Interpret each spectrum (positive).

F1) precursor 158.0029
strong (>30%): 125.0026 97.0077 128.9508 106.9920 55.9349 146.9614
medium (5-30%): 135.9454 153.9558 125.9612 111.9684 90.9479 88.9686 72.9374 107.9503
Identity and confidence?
Reads as inorganic or metal-containing ion. A better scan would help confirm this. Confidence 0.78. RT = 113 s

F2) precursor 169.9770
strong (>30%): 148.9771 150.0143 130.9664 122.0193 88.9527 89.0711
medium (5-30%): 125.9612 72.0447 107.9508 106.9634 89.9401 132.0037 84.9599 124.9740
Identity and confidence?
Reads as inorganic or metal-containing ion. Confidence 0.80. RT = 159 s

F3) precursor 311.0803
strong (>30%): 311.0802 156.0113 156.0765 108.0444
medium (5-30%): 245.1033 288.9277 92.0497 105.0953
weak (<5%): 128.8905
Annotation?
[M+H]+ of C12H14N4O4S, probably Sulfadimethoxine, COc1cc(NS(=O)(=O)c2ccc(N)cc2)nc(OC)n1. Confidence 0.77. RT = 214 s.
Structure candidates for C12H14N4O4S [M+H]+, most likely first: Sulfadimethoxine, COc1cc(NS(=O)(=O)c2ccc(N)cc2)nc(OC)n1 (0.77); sulphamoprine, COc1cc(OC)nc(NS(=O)(=O)c2ccc(N)cc2)n1 (0.09); Sulfadoxine, COc1ncnc(NS(=O)(=O)c2ccc(N)cc2)c1OC (0.05); not listed (0.09)
Peak formulas, by exact mass: 311.0802: C12H15N4O4S+ (precursor); 245.1033: C12H13N4O2+; 156.0765: C6H10N3O2+ (piece *Nc1cc(OC)nc(OC)n1); 156.0113: C6H6NO2S+ (piece *S(=O)(=O)c1ccc(N)cc1); 108.0444: C6H6NO+; 92.0497: C6H6N+ (piece *c1ccc(N)cc1)

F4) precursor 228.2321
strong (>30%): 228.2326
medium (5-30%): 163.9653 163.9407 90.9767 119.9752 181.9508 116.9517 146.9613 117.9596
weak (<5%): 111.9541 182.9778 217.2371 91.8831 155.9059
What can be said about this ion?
Tentative composition C14H30NO+. This ion alone may not settle the call. Some main peaks are unassigned, so the spectrum may be mixed. RT = 374 s

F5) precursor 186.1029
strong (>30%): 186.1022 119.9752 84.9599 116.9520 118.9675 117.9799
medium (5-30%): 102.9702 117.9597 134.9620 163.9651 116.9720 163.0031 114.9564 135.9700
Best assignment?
Reads as inorganic or metal-containing ion. Confidence 0.80. RT = 411 s

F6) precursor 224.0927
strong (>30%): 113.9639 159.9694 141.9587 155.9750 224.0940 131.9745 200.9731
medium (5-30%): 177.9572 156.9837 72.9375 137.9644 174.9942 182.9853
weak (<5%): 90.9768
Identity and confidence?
Reads as inorganic or metal-containing ion. Confidence 0.80. RT = 423 s

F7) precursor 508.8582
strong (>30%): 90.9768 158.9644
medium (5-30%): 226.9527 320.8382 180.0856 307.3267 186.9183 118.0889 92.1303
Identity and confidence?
Reads as inorganic or metal-containing ion. Confidence 0.80. RT = 424 s

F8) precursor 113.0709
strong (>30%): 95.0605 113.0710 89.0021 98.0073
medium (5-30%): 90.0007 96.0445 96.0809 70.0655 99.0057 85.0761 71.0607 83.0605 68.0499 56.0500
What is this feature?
Ion C5H9N2O+, likely [M+H]+ of C5H8N2O; structure open. RT = 432 s

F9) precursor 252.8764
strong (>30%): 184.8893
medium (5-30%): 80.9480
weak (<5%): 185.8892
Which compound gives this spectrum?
Reads as inorganic or metal-containing ion. Confidence 0.80. RT = 442 s

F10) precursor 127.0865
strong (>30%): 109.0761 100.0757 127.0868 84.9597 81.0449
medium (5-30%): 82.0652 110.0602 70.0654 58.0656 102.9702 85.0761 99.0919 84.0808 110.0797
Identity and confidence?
Ion C6H11N2O+, likely [M+H]+ of C6H10N2O; structure open. Confidence 0.74. RT = 446 s.
Peak formulas, by exact mass: 127.0868: C6H11N2O+ (precursor); 110.0602: C6H8NO+; 109.0761: C6H9N2+; 100.0757: C5H10NO+; 99.0919: C5H11N2+; 85.0761: C4H9N2+; 84.0808: C5H10N+; 82.0652: C5H8N+; 81.0449: C4H5N2+; 70.0654: C4H8N+; 58.0656: C3H8N+

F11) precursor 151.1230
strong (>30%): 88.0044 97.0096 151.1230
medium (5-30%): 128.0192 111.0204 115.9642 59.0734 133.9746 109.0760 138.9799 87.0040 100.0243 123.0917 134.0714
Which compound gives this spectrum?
Tentative composition C9H15N2+. The call may need more than this one scan. Some main peaks are unassigned, so the spectrum may be mixed. RT = 447 s

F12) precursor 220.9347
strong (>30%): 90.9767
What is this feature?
Reads as inorganic or metal-containing ion. Confidence 0.65. RT = 447 s

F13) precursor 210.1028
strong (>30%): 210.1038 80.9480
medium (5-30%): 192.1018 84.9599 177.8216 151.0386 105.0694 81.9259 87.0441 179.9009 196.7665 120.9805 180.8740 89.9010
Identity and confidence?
No annotation. RT = 450 s

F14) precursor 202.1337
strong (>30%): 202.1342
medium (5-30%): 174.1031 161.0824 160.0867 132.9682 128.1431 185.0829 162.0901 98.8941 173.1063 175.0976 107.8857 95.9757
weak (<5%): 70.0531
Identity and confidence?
Ion C12H16N3+, likely [M+H]+ of C12H15N3; structure open. RT = 451 s

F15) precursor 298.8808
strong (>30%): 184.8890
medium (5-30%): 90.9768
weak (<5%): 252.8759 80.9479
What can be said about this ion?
Reads as inorganic or metal-containing ion. Confidence 0.80. RT = 453 s

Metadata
Sample metadata: blank injection
